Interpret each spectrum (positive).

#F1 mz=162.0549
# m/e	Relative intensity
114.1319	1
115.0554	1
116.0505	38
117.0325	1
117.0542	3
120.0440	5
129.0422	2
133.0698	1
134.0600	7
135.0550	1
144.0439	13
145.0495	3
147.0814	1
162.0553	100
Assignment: The ion is C9H8NO2+. This scan alone may not settle the call. Eluted at 1.2 min.

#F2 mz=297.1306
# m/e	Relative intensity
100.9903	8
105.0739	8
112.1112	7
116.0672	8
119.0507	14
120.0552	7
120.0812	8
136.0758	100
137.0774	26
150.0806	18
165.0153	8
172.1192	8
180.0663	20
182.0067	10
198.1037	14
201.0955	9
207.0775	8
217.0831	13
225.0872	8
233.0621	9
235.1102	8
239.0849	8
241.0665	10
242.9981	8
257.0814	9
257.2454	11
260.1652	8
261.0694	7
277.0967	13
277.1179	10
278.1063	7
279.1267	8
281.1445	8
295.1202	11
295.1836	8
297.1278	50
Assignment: Low-mass fragments fit 136.0758 C8H10NO+, 120.0552 C6H6N3+, 112.1112 C7H14N+. Eluted at 1.5 min.

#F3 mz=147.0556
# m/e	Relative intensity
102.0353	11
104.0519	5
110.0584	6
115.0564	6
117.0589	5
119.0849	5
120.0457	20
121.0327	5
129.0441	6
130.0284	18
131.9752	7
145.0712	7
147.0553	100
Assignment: The ion is C8H7N2O+. This scan alone may not settle the call. Eluted at 1.5 min.

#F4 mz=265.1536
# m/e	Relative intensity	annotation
103.0553	11
104.0586	3
120.0808	100	C8H10N+ loss of C6H11NO3
121.0831	11
Assignment: Likely formula C14H20N2O3 ([M+H]+, ion C14H21N2O3+). Class: Carboxylic acids and derivatives. This scan alone may not settle the call. Confidence 0.89. Eluted at 1.6 min.
Possible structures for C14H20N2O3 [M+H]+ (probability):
- 2-(butylcarbamoylamino)-3-phenylpropanoic acid, CCCCNC(=O)NC(Cc1ccccc1)C(=O)O 17%
- Phenylalanylvaline, CC(C)C(NC(=O)C(N)Cc1ccccc1)C(=O)O 13%
- 2-(butan-2-ylcarbamoylamino)-3-phenylpropanoic acid, CCC(C)NC(=O)NC(Cc1ccccc1)C(=O)O 4%
- Phenamide, CC(C)(N)CC(=O)NC(Cc1ccccc1)C(=O)O 3%
- something else 63%

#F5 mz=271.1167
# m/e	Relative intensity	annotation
99.0448	9	C5H7O2+ loss of C8H12O4
99.0845	8
103.0542	9	C8H7+ loss of C5H12O6
107.0475	7
107.0879	9
109.0663	7
109.1032	11
110.0755	9
119.0854	11	C9H11+ loss of C4H8O6
123.0812	11	C8H11O+ loss of C5H8O5
123.1134	7
131.0863	7	C10H11+ loss of C3H8O6
136.0487	7
151.0390	100	C8H7O3+ loss of C5H12O3
151.0683	7
155.0894	6
161.0605	12	C10H9O2+ loss of C3H10O4
162.0767	6
164.0652	6
167.0751	10
167.1102	9
169.0601	7
178.0601	6
179.1124	7
186.1171	6
195.1078	14
199.1148	6
203.0612	10
209.0804	6	C11H13O4+ loss of C2H6O2
213.0891	7
227.0875	8
233.0043	9
239.0634	8
250.0992	6
255.0530	8
255.1768	7
Assignment: Tentative composition C13H19O6+. This scan alone may not settle the call. Confidence 0.81. Eluted at 1.7 min.

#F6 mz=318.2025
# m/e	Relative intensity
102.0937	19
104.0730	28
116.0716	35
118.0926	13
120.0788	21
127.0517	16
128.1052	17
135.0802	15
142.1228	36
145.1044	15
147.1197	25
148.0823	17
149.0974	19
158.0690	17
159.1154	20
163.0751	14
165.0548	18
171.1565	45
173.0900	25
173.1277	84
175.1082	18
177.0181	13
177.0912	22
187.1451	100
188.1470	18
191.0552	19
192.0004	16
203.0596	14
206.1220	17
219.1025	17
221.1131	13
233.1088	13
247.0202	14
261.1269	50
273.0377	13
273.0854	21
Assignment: Tentative composition C14H28N3O5+. This spectrum alone may not be enough to confirm it. Eluted at 2.1 min.

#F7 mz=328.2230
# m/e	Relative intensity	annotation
97.0322	7
111.0871	7
116.0711	100	C5H10NO2+
117.0755	19
141.1031	7	C7H13N2O+ loss of C9H17NO3
146.0552	7	C4H8N3O3+ loss of C12H22O
151.0760	10	C9H11O2+ loss of C7H19N3O2
156.0795	8
159.0308	8
159.1485	10	C8H19N2O+ loss of C8H11NO3
164.1093	7
169.0976	7	C8H13N2O2+ loss of C8H17NO2
175.1076	7	C7H15N2O3+ loss of C9H15NO
181.0220	8
183.0739	12
185.1651	68	C10H21N2O+ loss of C6H9NO3
186.1703	17
191.0978	8
200.0225	7
204.0169	8
205.0877	13
210.0521	8
211.0639	7
211.1002	10
213.0791	9
215.1369	14
216.1514	8
225.1255	8
226.1033	9
231.1059	9
237.0156	7
243.0874	7
294.1731	8
309.1395	8
311.1523	13
326.1718	9
Assignment: Likely formula C16H29N3O4 ([M+H]+, ion C16H30N3O4+). Class: Carboxylic acids and derivatives. Confidence 0.85. Eluted at 2.1 min.
Possible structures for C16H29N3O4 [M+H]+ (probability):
- Ile-Val-Pro, CCC(C)C(N)C(=O)NC(C(=O)N1CCCC1C(=O)O)C(C)C 20%
- Leu-Val-Pro, CC(C)CC(N)C(=O)NC(C(=O)N1CCCC1C(=O)O)C(C)C 12%
- Val-Ile-Pro, CCC(C)C(NC(=O)C(N)C(C)C)C(=O)N1CCCC1C(=O)O 6%
- Val-Leu-Pro, CC(C)CC(NC(=O)C(N)C(C)C)C(=O)N1CCCC1C(=O)O 5%
- something else 57%

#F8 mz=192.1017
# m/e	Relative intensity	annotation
106.0686	2
107.0548	1
107.0708	4
108.0805	8	C7H10N+ loss of C4H4O2
109.0900	1
116.0481	1
117.0585	1
119.0836	1
120.0644	1
122.0615	2
129.0699	1
132.0828	2
134.0597	13	C8H8NO+ loss of C3H6O
135.0453	2
135.0638	1
139.0612	1
144.0435	2	C9H6NO+ loss of C2H8O
145.0522	1
145.0975	1
148.0751	1
149.0835	10	C9H11NO+•
150.0911	33	C9H12NO+ loss of C2H2O
151.0946	5
152.0977	1
162.0516	1
163.0539	1
164.0719	3
165.0758	1
174.0899	4
175.0980	1
181.0728	10
182.0749	1
192.1015	100	C11H14NO2+ (precursor)
Assignment: The ion is C11H14NO2+. This scan alone may not settle the call. Confidence 0.97. Eluted at 2.3 min.

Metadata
Organism: Atta texana
Instrument: maXis
Sample: material: fungus garden; extract: dichloromethane-methanol (2:1); method: C18 reversed phase LC, maXis Q-TOF, ESI positive; setting: fungus garden layer A
Data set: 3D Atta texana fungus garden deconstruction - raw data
Tags: Atta texana, Fungus-growing Atta texana
